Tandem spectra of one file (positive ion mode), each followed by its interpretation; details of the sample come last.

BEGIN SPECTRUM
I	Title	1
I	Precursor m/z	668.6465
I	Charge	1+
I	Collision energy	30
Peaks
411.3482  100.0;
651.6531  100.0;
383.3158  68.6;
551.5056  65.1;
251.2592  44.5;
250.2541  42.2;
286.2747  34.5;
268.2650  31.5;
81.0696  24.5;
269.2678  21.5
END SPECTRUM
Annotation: Fragments with one fitting formula: 81.0696 C6H9+. Retention 18.8 min.

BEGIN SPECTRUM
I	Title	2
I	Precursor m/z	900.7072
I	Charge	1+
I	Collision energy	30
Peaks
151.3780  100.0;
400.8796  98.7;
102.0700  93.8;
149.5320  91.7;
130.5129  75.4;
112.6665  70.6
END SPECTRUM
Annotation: Ion formula probably C58H94NO6+. A better scan would help confirm this. Some main peaks are unassigned, so the spectrum may be mixed. Retention 18.7 min.

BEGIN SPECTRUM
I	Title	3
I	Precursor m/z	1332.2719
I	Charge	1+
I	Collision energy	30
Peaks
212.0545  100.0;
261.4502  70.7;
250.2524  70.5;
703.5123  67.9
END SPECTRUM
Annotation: Tentatively the lipid Cer 42:1;O3 (C42H83NO4, [2M+H]+). This ion alone may not settle the call. Confidence 0.56. Retention 18.8 min.
Peaks:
  250.2524: C17H32N+
  212.0545: C9H10NO5+

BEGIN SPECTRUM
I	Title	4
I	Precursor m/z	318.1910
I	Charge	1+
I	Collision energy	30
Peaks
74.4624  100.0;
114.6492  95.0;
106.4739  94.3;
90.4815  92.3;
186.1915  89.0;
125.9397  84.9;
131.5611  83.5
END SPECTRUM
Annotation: Ion formula probably C15H28NO6+. A better scan would help confirm this. Some main peaks are unassigned, so the spectrum may be mixed. Retention 18.8 min.

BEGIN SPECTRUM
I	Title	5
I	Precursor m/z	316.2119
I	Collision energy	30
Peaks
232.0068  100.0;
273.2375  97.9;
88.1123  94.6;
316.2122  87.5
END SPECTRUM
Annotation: Ion formula probably C16H30NO5+. A better scan would help confirm this. Some main peaks are unassigned, so the spectrum may be mixed. The spectrum may be mixed. Retention 18.8 min.

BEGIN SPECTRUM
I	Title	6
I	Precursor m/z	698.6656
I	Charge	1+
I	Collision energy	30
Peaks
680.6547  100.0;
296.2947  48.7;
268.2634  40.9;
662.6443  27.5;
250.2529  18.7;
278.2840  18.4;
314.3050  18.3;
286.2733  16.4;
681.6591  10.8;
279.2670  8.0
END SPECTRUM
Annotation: Ion C43H88NO5+, likely [M+H]+ of C43H87NO5; structure open. Class: Sphingolipids. Confidence 0.97. Retention 18.8 min.
Peaks:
  680.6547: C43H86NO4+ loss of H2O
  662.6443: C43H84NO3+ loss of 2 H2O
  314.3050: C19H40NO2+
  296.2947: C19H38NO+
  286.2733: C17H36NO2+
  279.2670: C19H35O+
  278.2840: C19H36N+
  268.2634: C17H34NO+
  250.2529: C17H32N+

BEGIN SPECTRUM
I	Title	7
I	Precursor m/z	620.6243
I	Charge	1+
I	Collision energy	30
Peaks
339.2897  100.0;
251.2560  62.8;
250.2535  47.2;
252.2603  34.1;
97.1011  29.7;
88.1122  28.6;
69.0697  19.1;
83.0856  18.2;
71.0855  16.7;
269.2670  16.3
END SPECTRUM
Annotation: Ion formula probably C41H80NO2+. The selected precursor is its M+2 isotope peak. Retention 18.8 min.

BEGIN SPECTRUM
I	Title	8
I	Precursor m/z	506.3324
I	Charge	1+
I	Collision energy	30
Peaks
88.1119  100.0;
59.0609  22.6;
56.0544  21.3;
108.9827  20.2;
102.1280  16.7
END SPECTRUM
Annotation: Fragments with one fitting formula: 102.1280 C6H16N+, 88.1119 C5H14N+. Retention 18.8 min.

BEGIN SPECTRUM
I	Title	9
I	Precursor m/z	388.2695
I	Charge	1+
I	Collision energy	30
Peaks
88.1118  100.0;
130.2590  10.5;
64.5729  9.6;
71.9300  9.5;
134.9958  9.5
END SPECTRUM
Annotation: Ion formula probably C20H38NO6+. A better scan would help confirm this. Confidence 0.77. Retention 18.7 min.
Peaks:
  88.1118: C5H14N+

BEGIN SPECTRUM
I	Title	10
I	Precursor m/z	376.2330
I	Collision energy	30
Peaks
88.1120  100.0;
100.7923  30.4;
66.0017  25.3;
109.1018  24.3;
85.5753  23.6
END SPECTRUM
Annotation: Ion formula probably C18H34NO7+. A better scan would help confirm this. Confidence 0.83. Retention 18.8 min.
Peaks:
  109.1018: C8H13+
  88.1120: C5H14N+

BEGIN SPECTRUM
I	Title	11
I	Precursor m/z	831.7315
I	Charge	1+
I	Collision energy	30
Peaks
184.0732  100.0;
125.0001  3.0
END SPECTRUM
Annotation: Likely the lipid SM 43:0;O2 (C48H99N2O6P, [M+H]+). Confidence 0.77. Retention 18.8 min.
Peaks:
  184.0732: C5H15NO4P+

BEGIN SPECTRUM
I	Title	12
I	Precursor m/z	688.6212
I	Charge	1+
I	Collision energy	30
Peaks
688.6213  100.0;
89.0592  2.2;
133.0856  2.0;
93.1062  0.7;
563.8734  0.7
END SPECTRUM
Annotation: Ion C42H83NNaO4+, likely [M+Na]+ of C42H83NO4; structure open. A better scan would help confirm this. Confidence 0.72. Retention 18.8 min.

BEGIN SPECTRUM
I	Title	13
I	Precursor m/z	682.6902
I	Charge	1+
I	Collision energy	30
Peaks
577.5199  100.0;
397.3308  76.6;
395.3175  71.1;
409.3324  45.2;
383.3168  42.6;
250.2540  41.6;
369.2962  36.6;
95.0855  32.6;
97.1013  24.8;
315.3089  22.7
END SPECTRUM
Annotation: Ion formula probably C43H89N2O3+. The selected precursor is its M+1 isotope peak. The spectrum may be mixed. Retention 18.8 min.

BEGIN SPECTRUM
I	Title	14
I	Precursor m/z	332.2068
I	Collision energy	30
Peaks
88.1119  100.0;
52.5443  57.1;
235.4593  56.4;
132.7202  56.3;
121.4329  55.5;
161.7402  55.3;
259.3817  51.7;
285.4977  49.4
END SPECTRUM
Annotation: Composition C16H30NO6+; not identified further. This ion alone may not settle the call. Some main peaks are unassigned, so the spectrum may be mixed. Retention 18.8 min.

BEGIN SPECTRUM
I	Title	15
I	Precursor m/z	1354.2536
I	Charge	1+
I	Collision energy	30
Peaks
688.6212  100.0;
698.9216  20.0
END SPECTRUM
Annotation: Ion formula probably C84H166N2NaO8+. This ion alone may not settle the call. Some main peaks are unassigned, so the spectrum may be mixed. Retention 18.8 min.

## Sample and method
Mass spectrometer: Thermo Orbitrap ID-X Tribrid
Run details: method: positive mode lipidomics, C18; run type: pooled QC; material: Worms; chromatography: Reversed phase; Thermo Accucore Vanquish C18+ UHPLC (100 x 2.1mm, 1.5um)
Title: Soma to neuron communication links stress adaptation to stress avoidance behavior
